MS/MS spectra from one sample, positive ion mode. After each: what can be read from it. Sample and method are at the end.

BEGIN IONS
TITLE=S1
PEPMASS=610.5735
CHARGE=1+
252.269 4 C17H34N+
258.242 5 C15H32NO2+
264.268 18 C18H34N+
265.252 8 C18H33O+
272.258 8 C16H34NO2+
282.279 28 C18H36NO+
300.289 18 C18H38NO2+
320.331 10 C22H42N+
334.346 7 C23H44N+
338.341 15 C22H44NO+
352.357 9 C23H46NO+
574.555 10 C38H72NO2+ loss of 2 H2O
592.565 100 C38H74NO3+ loss of H2O
610.575 39 precursor
END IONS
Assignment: Tentative composition C38H76NO4+. Confidence 0.78. It comes off at 1373 s.

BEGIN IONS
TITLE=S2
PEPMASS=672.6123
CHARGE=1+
95.085 6 C7H11+
109.101 5 C8H13+
252.268 16 C17H34N+
264.268 43 C18H34N+
265.252 22 C18H33O+
282.279 100 C18H36NO+
300.289 38 C18H38NO2+
318.299 6 C18H40NO3+
337.310 5 C22H41O2+
340.283 6 C20H38NO3+
396.346 4
618.581 22 C40H76NO3+ loss of 3 H2O
636.592 42 C40H78NO4+ loss of 2 H2O
654.602 52 C40H80NO5+ loss of H2O
END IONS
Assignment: A weak lead: Cer 40:0;O5, C40H81NO6, [M+H]+. Confidence 0.68. It comes off at 1380 s.

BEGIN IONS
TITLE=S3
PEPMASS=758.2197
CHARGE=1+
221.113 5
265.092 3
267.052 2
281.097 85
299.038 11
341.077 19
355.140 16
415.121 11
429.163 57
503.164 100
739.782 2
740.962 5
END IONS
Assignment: Reads as siloxane background ion. This scan alone may not settle the call. Confidence 0.93. It comes off at 1381 s.

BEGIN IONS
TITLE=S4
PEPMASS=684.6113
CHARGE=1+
95.085 13 C7H11+
109.101 10 C8H13+
133.101 9 C10H13+
245.226 16 C18H29+
250.253 10 C17H32N+
262.253 81 C18H32N+
263.237 23 C18H31O+
280.263 88 C18H34NO+
298.274 47 C18H36NO2+
316.284 8 C18H38NO3+
338.268 10 C20H36NO3+
630.580 29 C41H76NO3+ loss of 3 H2O
648.591 62 C41H78NO4+ loss of 2 H2O
666.602 100 C41H80NO5+ loss of H2O
END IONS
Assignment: A weak lead: Cer 41:1;O5, C41H81NO6, [M+H]+. Confidence 0.86. It comes off at 1382 s.

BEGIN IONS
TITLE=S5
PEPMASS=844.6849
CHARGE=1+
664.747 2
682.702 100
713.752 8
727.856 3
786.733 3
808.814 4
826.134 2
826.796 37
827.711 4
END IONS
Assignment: Tentative composition C48H94NO10+. This scan alone may not settle the call. It comes off at 1386 s.

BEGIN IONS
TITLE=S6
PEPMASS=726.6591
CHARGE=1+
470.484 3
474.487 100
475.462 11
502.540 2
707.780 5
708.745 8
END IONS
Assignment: Tentative composition C44H88NO6+. This scan alone may not settle the call. It comes off at 1388 s.

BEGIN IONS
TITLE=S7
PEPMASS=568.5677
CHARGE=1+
95.085 2
256.263 6 C16H34NO+
266.284 14 C18H36N+
267.268 31 C18H35O+
268.271 34
269.274 5
284.294 38 C18H38NO+
294.315 5 C20H40N+
300.326 19 C19H42NO+
302.305 6 C18H40NO2+
312.326 11 C20H42NO+
330.336 2
532.544 7 C36H70NO+ loss of 2 H2O
550.555 100 C36H72NO2+ loss of H2O
END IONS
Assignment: A weak lead: Cer 36:0;O2, C36H73NO3, [M+H]+. This scan alone may not settle the call. Confidence 0.57. It comes off at 1388 s.

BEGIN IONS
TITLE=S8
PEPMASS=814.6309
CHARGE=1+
184.001 100 C3H7NO6P+
536.498 3
572.604 3
652.649 2
778.759 2
796.793 21
END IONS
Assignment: Tentative composition C46H89NO8P+. This scan alone may not settle the call. Confidence 0.70. It comes off at 1390 s.

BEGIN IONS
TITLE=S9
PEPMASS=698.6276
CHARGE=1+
260.237 4
261.221 9 C18H29O+
266.247 4
278.247 25 C18H32NO+
279.231 6 C18H31O2+
282.279 4
296.258 21 C18H34NO2+
314.268 11 C18H36NO3+
332.279 4
384.383 8 C24H50NO2+
644.597 7 C42H78NO3+ loss of 3 H2O
662.607 41 C42H80NO4+ loss of 2 H2O
680.617 100 C42H82NO5+ loss of H2O
698.627 6 precursor
END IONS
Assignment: C42H84NO6+; most likely C42H83NO6 as [M+H]+. No structure assigned. Confidence 0.99. It comes off at 1391 s.

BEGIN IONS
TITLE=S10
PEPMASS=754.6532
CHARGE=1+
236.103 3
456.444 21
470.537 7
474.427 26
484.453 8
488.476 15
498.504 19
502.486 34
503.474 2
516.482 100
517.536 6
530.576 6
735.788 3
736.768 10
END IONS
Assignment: The ion is C45H88NO7+. This scan alone may not settle the call. It comes off at 1397 s.

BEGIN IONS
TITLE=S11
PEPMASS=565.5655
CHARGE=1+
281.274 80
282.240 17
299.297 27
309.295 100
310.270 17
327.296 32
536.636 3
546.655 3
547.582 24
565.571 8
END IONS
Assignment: The ion is C36H73N2O2+. This scan alone may not settle the call. Some main peaks are unassigned, so the spectrum may be mixed. It comes off at 1399 s.

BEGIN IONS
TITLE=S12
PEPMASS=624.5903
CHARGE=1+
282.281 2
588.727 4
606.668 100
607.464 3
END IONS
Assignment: Tentative composition C39H78NO4+. This scan alone may not settle the call. Some main peaks are unassigned, so the spectrum may be mixed. It comes off at 1399 s.

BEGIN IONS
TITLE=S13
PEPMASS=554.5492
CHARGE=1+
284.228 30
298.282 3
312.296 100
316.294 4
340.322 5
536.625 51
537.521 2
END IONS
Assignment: Tentative composition C35H72NO3+. Some main peaks are unassigned, so the spectrum may be mixed. It comes off at 1399 s.

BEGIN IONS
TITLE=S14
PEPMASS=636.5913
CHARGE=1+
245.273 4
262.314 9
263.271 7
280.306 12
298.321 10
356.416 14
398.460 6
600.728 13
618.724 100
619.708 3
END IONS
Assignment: The ion is C40H78NO4+. This scan alone may not settle the call. Some main peaks are unassigned, so the spectrum may be mixed. It comes off at 1403 s.

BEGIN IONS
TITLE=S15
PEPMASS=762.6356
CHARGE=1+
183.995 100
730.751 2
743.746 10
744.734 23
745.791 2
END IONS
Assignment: Tentative composition C43H89NO7P+. This scan alone may not settle the call. It comes off at 1404 s.

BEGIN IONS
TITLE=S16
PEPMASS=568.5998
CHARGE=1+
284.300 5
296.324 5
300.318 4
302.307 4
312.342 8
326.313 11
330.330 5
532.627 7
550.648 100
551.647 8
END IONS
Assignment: Reads as inorganic or metal-containing ion. This scan alone may not settle the call. Confidence 0.76. It comes off at 1406 s.

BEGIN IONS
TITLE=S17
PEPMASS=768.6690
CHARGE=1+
236.143 5 C17H18N+
406.359 10 C30H46+•
470.467 41
488.479 97 C33H62NO+
489.476 8
498.477 35
499.477 4
502.486 4
516.497 100 C31H66NO4+
517.508 8
529.521 4
530.536 6
749.895 8
750.797 24
END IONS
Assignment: C46H90NO7+; most likely C46H89NO7 as [M+H]+. No structure assigned. Likely class: Glycerolipids. This scan alone may not settle the call. Confidence 0.93. It comes off at 1408 s.

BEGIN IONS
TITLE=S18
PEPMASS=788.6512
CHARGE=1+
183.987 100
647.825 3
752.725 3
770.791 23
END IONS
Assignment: Tentative composition C45H91NO7P+. This scan alone may not settle the call. It comes off at 1409 s.

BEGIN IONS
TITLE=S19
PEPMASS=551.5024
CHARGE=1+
95.085 34 C7H11+
97.101 11 C7H13+
109.101 25 C8H13+
111.117 5 C8H15+
123.117 16 C9H15+
125.132 3 C9H17+
137.132 9 C10H17+
151.148 4 C11H19+
165.164 3 C12H21+
221.226 4 C16H29+
239.237 22 C16H31O+
240.268 2
495.266 3
551.503 100 precursor
END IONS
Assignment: The ion is C35H67O4+. Confidence 1.00. It comes off at 1410 s.

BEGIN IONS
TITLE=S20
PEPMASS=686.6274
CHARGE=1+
95.085 6 C7H11+
109.101 4 C8H13+
252.268 15 C17H34N+
264.268 43 C18H34N+
265.252 22 C18H33O+
282.279 100 C18H36NO+
300.289 38 C18H38NO2+
318.300 6 C18H40NO3+
340.284 6 C20H38NO3+
350.341 4 C23H44NO+
614.586 4 C41H76NO2+ loss of H8O4
632.597 24 C41H78NO3+ loss of 3 H2O
650.607 43 C41H80NO4+ loss of 2 H2O
668.618 55 C41H82NO5+ loss of H2O
END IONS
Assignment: A weak lead: Cer 41:0;O5, C41H83NO6, [M+H]+. Confidence 0.78. It comes off at 1411 s.

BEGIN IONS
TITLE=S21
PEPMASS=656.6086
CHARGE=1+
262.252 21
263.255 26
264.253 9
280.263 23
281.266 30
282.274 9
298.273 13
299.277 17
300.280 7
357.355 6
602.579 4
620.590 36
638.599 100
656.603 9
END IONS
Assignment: Tentative composition C40H80NO5+. What was isolated is the M+2 isotope of that ion. It comes off at 1412 s.

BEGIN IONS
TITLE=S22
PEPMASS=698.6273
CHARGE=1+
95.085 9 C7H11+
245.226 10 C18H29+
250.253 7 C17H32N+
262.253 47 C18H32N+
263.237 13 C18H31O+
278.248 16 C18H32NO+
280.263 52 C18H34NO+
296.258 14 C18H34NO2+
298.274 27 C18H36NO2+
644.597 20 C42H78NO3+ loss of 3 H2O
662.608 50 C42H80NO4+ loss of 2 H2O
680.618 100 C42H82NO5+ loss of H2O
681.623 7
698.635 12 precursor
END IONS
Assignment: C42H84NO6+; most likely C42H83NO6 as [M+H]+. No structure assigned. Likely class: Sphingolipids. Confidence 0.99. It comes off at 1412 s.

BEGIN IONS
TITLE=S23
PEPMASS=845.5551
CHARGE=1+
495.334 2
523.365 37
537.349 5 C41H45+
539.386 14 C38H51O2+
549.342 6 C32H45N4O4+
566.372 5 C37H48N3O2+
567.360 67 C42H47O+
683.750 8
801.698 10
817.691 4
827.673 100
828.555 3
END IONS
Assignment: Tentative composition C53H73N4O5+. Likely class: Tetrapyrroles and derivatives. This scan alone may not settle the call. Confidence 0.72. It comes off at 1413 s.

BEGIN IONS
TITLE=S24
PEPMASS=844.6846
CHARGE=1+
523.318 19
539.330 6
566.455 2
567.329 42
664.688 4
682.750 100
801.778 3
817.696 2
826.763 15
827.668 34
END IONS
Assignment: The ion is C48H94NO10+. This scan alone may not settle the call. Some main peaks are unassigned, so the spectrum may be mixed. It comes off at 1414 s.

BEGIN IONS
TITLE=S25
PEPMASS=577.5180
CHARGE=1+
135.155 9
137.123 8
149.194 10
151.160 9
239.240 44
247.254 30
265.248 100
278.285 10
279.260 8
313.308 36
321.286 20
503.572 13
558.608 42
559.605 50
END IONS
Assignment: Tentative composition C37H69O4+. Some main peaks are unassigned, so the spectrum may be mixed. It comes off at 1416 s.

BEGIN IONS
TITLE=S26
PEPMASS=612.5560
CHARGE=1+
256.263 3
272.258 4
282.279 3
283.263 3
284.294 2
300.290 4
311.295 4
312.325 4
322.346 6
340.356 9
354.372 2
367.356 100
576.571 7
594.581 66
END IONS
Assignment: Reads as inorganic or metal-containing ion. This scan alone may not settle the call. Confidence 0.78. It comes off at 1416 s.

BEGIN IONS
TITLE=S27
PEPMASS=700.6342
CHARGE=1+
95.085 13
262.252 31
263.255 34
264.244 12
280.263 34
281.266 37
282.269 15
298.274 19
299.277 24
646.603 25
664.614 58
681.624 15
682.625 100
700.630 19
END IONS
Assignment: Tentative composition C42H84NO6+. What was isolated is the M+2 isotope of that ion. It comes off at 1416 s.

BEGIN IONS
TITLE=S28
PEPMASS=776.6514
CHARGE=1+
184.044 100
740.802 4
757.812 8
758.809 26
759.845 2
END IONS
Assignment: Tentative composition C44H91NO7P+. It comes off at 1418 s.

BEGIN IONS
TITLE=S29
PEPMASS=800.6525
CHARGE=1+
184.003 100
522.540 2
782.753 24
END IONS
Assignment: Tentative composition C46H91NO7P+. This scan alone may not settle the call. It comes off at 1418 s.

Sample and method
Source given for the study: soil microbial community
Acquired on: LTQ Orbitrap Velos Pro
Treatment: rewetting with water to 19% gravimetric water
Time: 20 min after wet-up
Method: LC-MS/MS positive mode, reversed-phase lipidomics
Material: arid grassland soil
Study: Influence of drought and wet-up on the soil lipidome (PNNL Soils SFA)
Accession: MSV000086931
